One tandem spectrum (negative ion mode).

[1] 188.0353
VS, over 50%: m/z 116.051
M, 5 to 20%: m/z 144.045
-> Likely formula C10H7NO3 ([M-H]-, ion C10H6NO3-).
Fragment ions: 144.045 = C9H6NO- (loss of CO2); 116.051 = C8H6N- (loss of C2O3)
Chance of each structure for C10H7NO3 [M-H]-: 3-Indoleglyoxylic acid, O=C(O)C(=O)c1c[nH]c2ccccc12 0.21; O=C(O)c1cc2ccccc2[nH]c1=O 0.03; something else 0.76
